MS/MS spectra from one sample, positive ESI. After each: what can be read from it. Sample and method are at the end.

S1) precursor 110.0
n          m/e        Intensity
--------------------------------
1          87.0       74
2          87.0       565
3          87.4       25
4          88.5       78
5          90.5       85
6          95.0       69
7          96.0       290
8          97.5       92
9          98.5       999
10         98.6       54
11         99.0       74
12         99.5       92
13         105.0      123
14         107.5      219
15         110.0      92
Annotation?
Reads as magnesium adduct ion (MgC2H7O2Na+). This scan alone may not settle the call. Eluted at 72 s.

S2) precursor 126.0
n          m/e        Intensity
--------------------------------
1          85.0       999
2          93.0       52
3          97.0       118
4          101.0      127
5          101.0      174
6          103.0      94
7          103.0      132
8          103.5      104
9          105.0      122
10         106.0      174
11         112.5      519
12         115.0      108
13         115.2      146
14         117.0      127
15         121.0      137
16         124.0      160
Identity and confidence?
Likely inorganic or metal-containing ion. This scan alone may not settle the call. Eluted at 426 s.

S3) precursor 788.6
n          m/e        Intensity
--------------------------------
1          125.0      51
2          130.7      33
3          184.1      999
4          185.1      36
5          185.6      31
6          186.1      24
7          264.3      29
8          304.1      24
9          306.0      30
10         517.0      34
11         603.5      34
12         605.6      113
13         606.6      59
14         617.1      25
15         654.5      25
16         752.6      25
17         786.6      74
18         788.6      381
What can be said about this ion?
Ion C44H87NO8P+, likely [M+H]+ of C44H86NO8P; structure open. Class: Glycerophospholipids. This scan alone may not settle the call. Eluted at 532 s.

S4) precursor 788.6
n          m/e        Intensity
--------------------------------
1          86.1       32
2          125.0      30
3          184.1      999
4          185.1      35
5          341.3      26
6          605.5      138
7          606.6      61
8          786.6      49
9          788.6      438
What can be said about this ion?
Ion C44H87NO8P+, likely [M+H]+ of C44H86NO8P; structure open. Class: Glycerophospholipids. This scan alone may not settle the call. Eluted at 575 s.

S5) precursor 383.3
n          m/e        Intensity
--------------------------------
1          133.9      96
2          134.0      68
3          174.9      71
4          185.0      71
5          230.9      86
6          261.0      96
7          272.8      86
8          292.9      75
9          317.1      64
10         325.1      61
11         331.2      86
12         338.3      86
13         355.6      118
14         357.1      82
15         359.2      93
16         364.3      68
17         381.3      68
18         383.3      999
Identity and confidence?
Ion formula probably C20H40NaO5+. Another ion of the same compound would help confirm this. Eluted at 593 s.

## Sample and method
Instrument: maXis
This injection: run type: blank
Project: CalTech murine model autism study
